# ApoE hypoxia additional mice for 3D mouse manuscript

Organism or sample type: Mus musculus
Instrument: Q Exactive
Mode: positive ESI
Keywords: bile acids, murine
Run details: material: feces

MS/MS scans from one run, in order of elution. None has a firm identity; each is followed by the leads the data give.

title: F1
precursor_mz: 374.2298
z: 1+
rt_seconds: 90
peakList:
  - [56.0500, 16]
  - [60.0449, 12]
  - [69.0703, 17]
  - [70.0655, 58, "C4H8N+"]
  - [72.0811, 81, "C4H10N+"]
  - [74.0603, 24]
  - [84.0446, 27]
  - [84.0810, 34]
  - [86.0966, 1000, "C5H12N+"]
  - [87.0999, 49]
  - [102.0552, 24]
  - [110.0716, 16]
  - [116.0709, 25]
  - [120.0812, 12]
  - [129.1027, 59, "C6H13N2O+"]
  - [130.0504, 18]
  - [130.0869, 17]
  - [134.0817, 25]
  - [136.0763, 16]
  - [143.1183, 21]
  - [147.1131, 19]
  - [148.0609, 76, "C5H10NO4+"]
  - [157.0972, 18]
  - [159.1124, 10]
  - [162.0763, 10]
  - [173.1287, 20]
  - [187.1446, 20]
  - [197.1290, 11]
  - [199.1813, 302, "C11H23N2O+ loss of C6H9NO5"]
  - [200.1848, 34]
  - [201.1242, 23]
  - [215.1395, 20]
  - [219.1343, 25]
  - [227.1757, 121, "C12H23N2O2+ loss of C5H9NO4"]
  - [228.1793, 17]
  - [261.1448, 77, "C11H21N2O5+ loss of C6H11NO"]
Result: Tentatively Ile-Ile-Glu, CCC(C)C(N)C(=O)NC(C(=O)NC(CCC(=O)O)C(=O)O)C(C)CC or a related isomer (C17H31N3O6, [M+H]+). Estimated probability 0.51.
Candidates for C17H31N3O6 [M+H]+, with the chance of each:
- Ile-Ile-Glu, CCC(C)C(N)C(=O)NC(C(=O)NC(CCC(=O)O)C(=O)O)C(C)CC 0.16
- Leu-Leu-Glu, CC(C)CC(N)C(=O)NC(CC(C)C)C(=O)NC(CCC(=O)O)C(=O)O 0.10
- Ile-Leu-Glu, CCC(C)C(N)C(=O)NC(CC(C)C)C(=O)NC(CCC(=O)O)C(=O)O 0.07
- Leu-Ile-Glu, CCC(C)C(NC(=O)C(N)CC(C)C)C(=O)NC(CCC(=O)O)C(=O)O 0.05
- none of these 0.62

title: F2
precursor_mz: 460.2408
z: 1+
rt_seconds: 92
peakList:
  - [70.0655, 111, "C4H8N+"]
  - [72.0811, 564, "C4H10N+"]
  - [84.0446, 120, "C4H6NO+"]
  - [84.0810, 39]
  - [86.0966, 1000, "C5H12N+"]
  - [87.0999, 51]
  - [102.0552, 209, "C4H8NO2+"]
  - [129.0663, 39]
  - [129.1027, 82, "C6H13N2O+"]
  - [130.0868, 43, "C6H12NO2+"]
  - [132.1024, 152, "C6H14NO2+"]
  - [143.1184, 57, "C7H15N2O+"]
  - [147.1133, 77, "C6H15N2O2+"]
  - [155.0818, 105, "C7H11N2O2+"]
  - [171.1131, 39]
  - [173.0926, 254, "C7H13N2O3+"]
  - [173.1289, 105, "C8H17N2O2+"]
  - [183.1135, 42, "C9H15N2O2+"]
  - [187.1085, 36]
  - [197.1293, 151, "C10H17N2O2+"]
  - [201.0878, 292, "C8H13N2O4+"]
  - [201.1242, 100, "C9H17N2O3+"]
  - [203.1395, 37]
  - [214.1192, 38]
  - [215.1030, 50, "C9H15N2O4+"]
  - [215.1393, 74, "C10H19N2O3+"]
  - [219.1342, 47, "C9H19N2O4+"]
  - [229.1185, 43, "C10H17N2O4+"]
  - [231.0978, 48, "C9H15N2O5+"]
  - [241.0820, 30]
  - [242.1504, 41, "C11H20N3O3+"]
  - [243.1343, 363, "C11H19N2O4+"]
  - [260.1975, 37]
  - [261.1448, 51, "C11H21N2O5+ loss of C8H13N3O3"]
  - [272.1246, 32]
  - [330.1302, 45, "C13H20N3O7+ loss of C6H14N2O"]
Result: Likely formula C19H33N5O8 ([M+H]+, ion C19H34N5O8+). Estimated probability 0.85.

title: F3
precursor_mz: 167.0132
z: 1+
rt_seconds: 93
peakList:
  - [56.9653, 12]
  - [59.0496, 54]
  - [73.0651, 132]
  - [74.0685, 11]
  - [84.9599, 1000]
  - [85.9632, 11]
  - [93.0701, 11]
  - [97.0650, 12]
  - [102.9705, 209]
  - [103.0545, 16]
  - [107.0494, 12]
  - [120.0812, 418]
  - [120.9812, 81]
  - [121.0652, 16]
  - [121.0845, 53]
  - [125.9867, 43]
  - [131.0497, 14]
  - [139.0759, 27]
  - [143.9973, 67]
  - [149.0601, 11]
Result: Reads as inorganic or metal-containing ion. Estimated probability 0.80.

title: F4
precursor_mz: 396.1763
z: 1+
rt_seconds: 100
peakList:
  - [56.0500, 63, "C3H6N+"]
  - [70.0655, 196, "C4H8N+"]
  - [72.0811, 162, "C4H10N+"]
  - [74.0604, 359, "C3H8NO+"]
  - [84.0446, 183, "C4H6NO+"]
  - [84.0810, 92, "C5H10N+"]
  - [86.0966, 199, "C5H12N+"]
  - [101.0712, 176, "C4H9N2O+"]
  - [102.0552, 189, "C4H8NO2+"]
  - [110.0716, 99, "C5H8N3+"]
  - [119.0820, 39]
  - [120.0812, 251, "C8H10N+"]
  - [129.1027, 92, "C6H13N2O+"]
  - [130.0868, 36]
  - [136.0763, 330, "C8H10NO+"]
  - [137.0795, 34]
  - [140.0712, 443, "C7H10NO2+"]
  - [141.0665, 64, "C6H9N2O2+"]
  - [141.0744, 39]
  - [158.0813, 55, "C7H12NO3+"]
  - [159.0766, 78, "C6H11N2O3+"]
  - [166.0866, 202, "C9H12NO2+"]
  - [168.0659, 269, "C8H10NO3+"]
  - [170.0452, 65, "C7H8NO4+"]
  - [185.0927, 176, "C8H13N2O3+"]
  - [186.0768, 36]
  - [187.1084, 36]
  - [203.1035, 1000, "C8H15N2O4+ loss of C10H11NO3"]
  - [204.1067, 93]
  - [213.0877, 34]
  - [229.1551, 70, "C11H21N2O3+ loss of C7H5NO4"]
  - [231.0979, 567, "C9H15N2O5+ loss of C9H11NO2"]
  - [232.1013, 62]
  - [233.0925, 36]
  - [251.1030, 51, "C12H15N2O4+ loss of C6H11NO3"]
  - [277.1185, 105, "C14H17N2O4+ loss of C4H9NO3"]
Result: Tentatively Thr-Glu-Phe, CC(O)C(N)C(=O)NC(CCC(=O)O)C(=O)NC(Cc1ccccc1)C(=O)O or a related isomer (C18H25N3O7, [M+H]+). Estimated probability 0.53.
Candidates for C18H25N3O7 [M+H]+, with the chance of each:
- Thr-Glu-Phe, CC(O)C(N)C(=O)NC(CCC(=O)O)C(=O)NC(Cc1ccccc1)C(=O)O 0.53
- Glu-Thr-Phe, CC(O)C(NC(=O)C(N)CCC(=O)O)C(=O)NC(Cc1ccccc1)C(=O)O 0.06
- none of these 0.41

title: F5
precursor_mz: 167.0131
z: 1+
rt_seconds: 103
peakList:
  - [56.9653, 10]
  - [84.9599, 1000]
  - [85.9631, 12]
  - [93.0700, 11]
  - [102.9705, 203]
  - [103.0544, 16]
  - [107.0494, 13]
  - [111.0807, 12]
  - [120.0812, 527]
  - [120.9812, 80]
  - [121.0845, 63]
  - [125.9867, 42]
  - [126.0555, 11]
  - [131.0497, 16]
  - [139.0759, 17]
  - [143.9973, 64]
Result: Probably not a sample metabolite as such: calcium adduct ion, CaC5H7N2O2+. Estimated probability 0.86.

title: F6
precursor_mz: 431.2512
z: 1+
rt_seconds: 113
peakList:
  - [70.0655, 209, "C4H8N+"]
  - [72.0811, 1000, "C4H10N+"]
  - [73.0845, 36]
  - [84.0446, 33]
  - [84.0810, 36]
  - [86.0966, 772, "C5H12N+"]
  - [87.0999, 46]
  - [101.0712, 40]
  - [102.0551, 51, "C4H8NO2+"]
  - [110.0715, 150, "C5H8N3+"]
  - [116.0709, 47, "C5H10NO2+"]
  - [120.0812, 40, "C8H10N+"]
  - [129.1026, 33]
  - [132.1024, 45, "C6H14NO2+"]
  - [136.0762, 55, "C8H10NO+"]
  - [143.1184, 31]
  - [157.1337, 141, "C8H17N2O+"]
  - [164.0708, 31]
  - [169.0975, 45, "C8H13N2O2+"]
  - [171.1495, 32]
  - [173.0924, 67, "C7H13N2O3+"]
  - [175.0369, 33]
  - [185.1291, 80, "C9H17N2O2+"]
  - [185.1655, 52, "C10H21N2O+"]
  - [187.1083, 124, "C8H15N2O3+"]
  - [199.1448, 33]
  - [201.0878, 104, "C8H13N2O4+"]
  - [201.1241, 75, "C9H17N2O3+"]
  - [215.1029, 122, "C9H15N2O4+"]
  - [215.1391, 40]
  - [217.1549, 101, "C10H21N2O3+"]
  - [229.1186, 61, "C10H17N2O4+"]
  - [231.1705, 63, "C11H23N2O3+"]
  - [247.1115, 82]
  - [247.1293, 75, "C10H19N2O5+ loss of C9H16N2O2"]
  - [314.1713, 37]
Result: Tentatively CCC(C)C(N)C(=O)NC(C)C(=O)NC(C(=O)NC(CCC(=O)O)C(=O)O)C(C)C or a related isomer (C19H34N4O7, [M+H]+). Estimated probability 0.51.

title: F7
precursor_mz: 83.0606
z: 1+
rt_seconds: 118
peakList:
  - [52.9364, 19]
  - [53.0028, 32]
  - [55.0548, 127]
  - [56.0500, 1000, "C3H6N+ loss of HCN"]
  - [57.0704, 30]
  - [59.0497, 161]
  - [67.0545, 25]
  - [74.0967, 167]
  - [83.0606, 301, "C4H7N2+ (precursor)"]
Result: [M+H]+ of C4H6N2; best candidate, uncertain: Fomepizole, Cc1cn[nH]c1. Likely class: Azoles. Estimated probability 0.63.
Candidates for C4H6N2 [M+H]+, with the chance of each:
- Fomepizole, Cc1cn[nH]c1 0.63
- 4-methylimidazole, Cc1cnc[nH]1 0.06
- none of these 0.31

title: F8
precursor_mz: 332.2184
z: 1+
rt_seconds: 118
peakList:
  - [55.0548, 42, "C4H7+"]
  - [56.0500, 28]
  - [70.0655, 75, "C4H8N+"]
  - [72.0811, 1000, "C4H10N+"]
  - [73.0844, 81]
  - [74.0603, 345, "C3H8NO+"]
  - [86.0966, 495, "C5H12N+"]
  - [87.0999, 108]
  - [110.0716, 24]
  - [111.0920, 34]
  - [120.0812, 44, "C8H10N+"]
  - [127.0870, 61, "C6H11N2O+"]
  - [128.1074, 344, "C7H14NO+"]
  - [129.1106, 25]
  - [132.1024, 149, "C6H14NO2+"]
  - [136.0623, 31]
  - [138.0919, 56, "C8H12NO+ loss of C7H18N2O4"]
  - [146.1179, 26]
  - [155.1182, 52, "C8H15N2O+ loss of C7H15NO4"]
  - [173.1289, 570, "C8H17N2O2+ loss of C7H13NO3"]
  - [174.1322, 57]
  - [175.0904, 33]
  - [183.1133, 44, "C9H15N2O2+ loss of C6H15NO3"]
  - [185.1655, 89, "C10H21N2O+ loss of C5H9NO4"]
  - [186.1689, 125]
  - [187.1447, 93, "C9H19N2O2+ loss of C6H11NO3"]
  - [197.1292, 31]
  - [201.1242, 492, "C9H17N2O3+ loss of C6H13NO2"]
  - [202.1276, 54]
  - [213.1603, 31]
  - [214.1639, 54]
  - [215.1393, 73, "C10H19N2O3+ loss of C5H11NO2"]
  - [233.1498, 383, "C10H21N2O4+ loss of C5H9NO"]
  - [234.1534, 46]
  - [243.1342, 35]
  - [314.2076, 40]
Result: Likely formula C15H29N3O5 ([M+H]+, ion C15H30N3O5+). Estimated probability 0.96.
Candidates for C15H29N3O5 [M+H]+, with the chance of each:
- Leu-Thr-Val, CC(C)CC(N)C(=O)NC(C(=O)NC(C(=O)O)C(C)C)C(C)O 0.07
- Val-Thr-Leu, CC(C)CC(NC(=O)C(NC(=O)C(N)C(C)C)C(C)O)C(=O)O 0.07
- none of these 0.86

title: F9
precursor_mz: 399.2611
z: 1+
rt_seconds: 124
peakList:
  - [70.0655, 1000, "C4H8N+"]
  - [71.0689, 39]
  - [72.0811, 206, "C4H10N+"]
  - [74.0604, 15]
  - [84.0446, 27]
  - [84.0810, 34]
  - [86.0966, 250, "C5H12N+"]
  - [102.0552, 12]
  - [110.0716, 37]
  - [116.0710, 27]
  - [120.0812, 34]
  - [129.1027, 40, "C6H13N2O+"]
  - [130.0868, 12]
  - [136.0763, 16]
  - [141.1029, 31]
  - [143.1184, 120, "C7H15N2O+"]
  - [147.1132, 14]
  - [157.1338, 40]
  - [169.0974, 47, "C8H13N2O2+"]
  - [169.1339, 28]
  - [171.1129, 29]
  - [183.1499, 48, "C10H19N2O+"]
  - [185.1289, 11]
  - [185.1656, 31]
  - [189.1237, 14]
  - [197.1289, 13]
  - [211.1448, 19]
  - [213.1605, 16]
  - [215.1394, 222, "C10H19N2O3+ loss of C9H16N2O2"]
  - [216.1430, 27]
  - [229.1551, 873, "C11H21N2O3+ loss of C8H14N2O2"]
  - [230.1586, 111]
  - [268.1661, 11]
  - [286.1767, 11]
  - [329.2111, 14]
  - [399.2610, 12, "C19H35N4O5+ (precursor)"]
Result: Tentatively CCC(C)C(NC(=O)C1CCCN1C(=O)C(NC(=O)C(C)N)C(C)C)C(=O)O or a related isomer (C19H34N4O5, [M+H]+). Likely class: Polypeptides. Estimated probability 0.52.
Candidates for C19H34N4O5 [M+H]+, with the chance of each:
- CCC(C)C(NC(=O)C1CCCN1C(=O)C(NC(=O)C(C)N)C(C)C)C(=O)O 0.12
- CCC(C)C(NC(=O)C1CCCN1C(=O)C(C)NC(=O)C(N)C(C)C)C(=O)O (in silico) 0.04
- none of these 0.84

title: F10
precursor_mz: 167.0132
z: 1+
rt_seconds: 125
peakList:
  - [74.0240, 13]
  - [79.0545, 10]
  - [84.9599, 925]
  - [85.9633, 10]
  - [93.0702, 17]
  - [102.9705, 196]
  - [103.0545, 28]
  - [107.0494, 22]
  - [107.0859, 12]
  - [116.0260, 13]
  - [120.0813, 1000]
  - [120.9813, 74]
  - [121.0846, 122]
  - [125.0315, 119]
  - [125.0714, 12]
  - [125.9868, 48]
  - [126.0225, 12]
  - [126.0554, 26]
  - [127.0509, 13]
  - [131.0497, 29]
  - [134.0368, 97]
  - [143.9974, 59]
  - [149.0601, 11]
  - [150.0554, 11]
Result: Probably not a sample metabolite as such: calcium adduct ion, CaC5H7N2O2+. This scan alone may not settle the call. Estimated probability 0.84.

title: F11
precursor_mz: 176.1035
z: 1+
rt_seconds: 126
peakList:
  - [60.0561, 13]
  - [70.0655, 168, "C4H8N+ loss of C2H6N2O3"]
  - [79.0546, 11]
  - [88.0218, 23]
  - [106.0654, 39]
  - [106.9923, 13]
  - [107.0688, 10]
  - [113.0713, 185, "C5H9N2O+ loss of CH5NO2"]
  - [114.0553, 35]
  - [114.0747, 11]
  - [115.0870, 59, "C5H11N2O+ loss of CH3NO2"]
  - [116.0710, 45, "C5H10NO2+ loss of CH4N2O"]
  - [125.0031, 30]
  - [128.9513, 21]
  - [130.0657, 14]
  - [134.0606, 1000]
  - [135.0639, 540]
  - [135.9461, 11]
  - [136.0681, 18]
  - [137.0463, 13]
  - [141.0665, 10]
  - [146.9619, 18]
  - [159.0767, 349, "C6H11N2O3+ loss of NH3"]
  - [160.0801, 20]
Result: Likely formula C6H13N3O3 ([M+H]+, ion C6H14N3O3+). Estimated probability 0.91.
Candidates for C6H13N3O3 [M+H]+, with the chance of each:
- Citrulline, NC(=O)NCCCC(N)C(=O)O 0.33
- 2,5,6-triamino-4-oxohexanoic acid, NCC(N)C(=O)CC(N)C(=O)O 0.05
- none of these 0.62

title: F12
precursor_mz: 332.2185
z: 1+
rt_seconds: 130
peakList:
  - [60.0449, 63, "C2H6NO+"]
  - [69.0702, 14]
  - [70.0655, 23]
  - [72.0811, 33]
  - [86.0966, 473, "C5H12N+"]
  - [87.0555, 79, "C3H7N2O+"]
  - [87.1000, 24]
  - [105.0662, 21]
  - [110.0715, 17]
  - [116.0710, 17]
  - [120.0812, 22]
  - [128.1075, 60, "C7H14NO+"]
  - [132.1024, 56, "C6H14NO2+"]
  - [173.1290, 1000, "C8H17N2O2+ loss of C7H13NO3"]
  - [174.1323, 93]
  - [201.1242, 202, "C9H17N2O3+ loss of C6H13NO2"]
  - [202.1277, 18]
  - [219.1342, 43, "C9H19N2O4+ loss of C6H11NO"]
Result: Tentatively Ser-Ile-Leu, CCC(C)C(NC(=O)C(N)CO)C(=O)NC(CC(C)C)C(=O)O or a related isomer (C15H29N3O5, [M+H]+). Likely class: Carboxylic acids and derivatives. Estimated probability 0.51.
Candidates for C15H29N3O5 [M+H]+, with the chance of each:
- Ser-Ile-Ile, CCC(C)C(NC(=O)C(NC(=O)C(N)CO)C(C)CC)C(=O)O 0.16
- Ser-Ile-Leu, CCC(C)C(NC(=O)C(N)CO)C(=O)NC(CC(C)C)C(=O)O 0.10
- Ser-Leu-Leu, CC(C)CC(NC(=O)C(CC(C)C)NC(=O)C(N)CO)C(=O)O 0.04
- Ser-Leu-Ile, CCC(C)C(NC(=O)C(CC(C)C)NC(=O)C(N)CO)C(=O)O 0.04
- none of these 0.66

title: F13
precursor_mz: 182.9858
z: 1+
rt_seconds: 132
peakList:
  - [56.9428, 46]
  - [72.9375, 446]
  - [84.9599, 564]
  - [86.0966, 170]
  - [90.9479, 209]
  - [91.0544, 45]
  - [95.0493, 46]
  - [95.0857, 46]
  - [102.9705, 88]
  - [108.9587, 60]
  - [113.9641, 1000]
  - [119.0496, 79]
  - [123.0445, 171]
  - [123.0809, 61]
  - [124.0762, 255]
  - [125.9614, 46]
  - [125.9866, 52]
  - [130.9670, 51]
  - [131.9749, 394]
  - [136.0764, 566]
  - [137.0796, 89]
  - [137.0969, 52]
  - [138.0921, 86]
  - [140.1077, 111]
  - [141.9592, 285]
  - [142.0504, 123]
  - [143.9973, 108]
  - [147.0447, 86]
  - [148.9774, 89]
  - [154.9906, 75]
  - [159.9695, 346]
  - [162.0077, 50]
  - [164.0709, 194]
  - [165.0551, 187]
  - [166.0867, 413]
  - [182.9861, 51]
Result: Probably not a sample metabolite as such: iron adduct ion, FeC5H7N2O2+. Estimated probability 0.77.

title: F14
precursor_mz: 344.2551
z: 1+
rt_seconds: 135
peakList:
  - [69.0703, 22]
  - [70.0655, 23]
  - [72.0811, 211, "C4H10N+"]
  - [74.0604, 54, "C3H8NO+"]
  - [86.0966, 1000, "C5H12N+"]
  - [87.1000, 47]
  - [132.1025, 37]
  - [142.1232, 52, "C8H16NO+"]
  - [152.1074, 12]
  - [169.1339, 11]
  - [185.1656, 332, "C10H21N2O+ loss of C7H13NO3"]
  - [186.1690, 38]
  - [187.1448, 142, "C9H19N2O2+ loss of C8H15NO2"]
  - [197.1293, 15]
  - [199.1814, 132, "C11H23N2O+ loss of C6H11NO3"]
  - [200.1849, 19]
  - [213.1604, 104, "C11H21N2O2+ loss of C6H13NO2"]
  - [214.1639, 13]
  - [215.1394, 102, "C10H19N2O3+ loss of C7H15NO"]
  - [227.1758, 56, "C12H23N2O2+ loss of C5H11NO2"]
  - [231.1708, 33]
  - [233.1500, 82, "C10H21N2O4+ loss of C7H13N"]
  - [245.1863, 24]
Result: Tentatively Val-Ile-Ile, CCC(C)C(NC(=O)C(NC(=O)C(N)C(C)C)C(C)CC)C(=O)O or a related isomer (C17H33N3O4, [M+H]+). Estimated probability 0.51.

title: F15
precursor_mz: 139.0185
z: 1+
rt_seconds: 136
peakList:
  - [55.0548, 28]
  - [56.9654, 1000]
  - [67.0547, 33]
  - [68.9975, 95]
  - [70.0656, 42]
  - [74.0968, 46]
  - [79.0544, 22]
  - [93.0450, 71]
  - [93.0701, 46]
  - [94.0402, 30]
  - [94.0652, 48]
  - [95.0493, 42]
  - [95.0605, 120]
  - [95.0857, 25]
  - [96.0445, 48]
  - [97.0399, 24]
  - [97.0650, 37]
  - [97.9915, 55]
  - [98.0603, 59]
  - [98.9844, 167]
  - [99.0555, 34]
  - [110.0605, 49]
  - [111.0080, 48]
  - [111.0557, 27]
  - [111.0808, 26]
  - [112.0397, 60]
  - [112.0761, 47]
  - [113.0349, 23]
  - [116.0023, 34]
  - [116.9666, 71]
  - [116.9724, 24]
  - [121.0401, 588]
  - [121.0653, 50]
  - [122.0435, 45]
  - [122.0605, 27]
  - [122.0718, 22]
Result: Small ions: 93.0450 C5H5N2+.

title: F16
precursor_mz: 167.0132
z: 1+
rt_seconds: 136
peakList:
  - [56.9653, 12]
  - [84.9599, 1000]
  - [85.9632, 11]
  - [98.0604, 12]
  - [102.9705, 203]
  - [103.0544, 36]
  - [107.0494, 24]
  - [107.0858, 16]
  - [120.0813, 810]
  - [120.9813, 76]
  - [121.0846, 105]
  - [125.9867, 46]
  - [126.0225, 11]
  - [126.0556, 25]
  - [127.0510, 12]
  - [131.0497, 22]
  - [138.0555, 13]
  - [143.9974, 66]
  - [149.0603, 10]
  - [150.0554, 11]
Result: Probably not a sample metabolite as such: calcium adduct ion, CaC5H7N2O2+. Estimated probability 0.86.
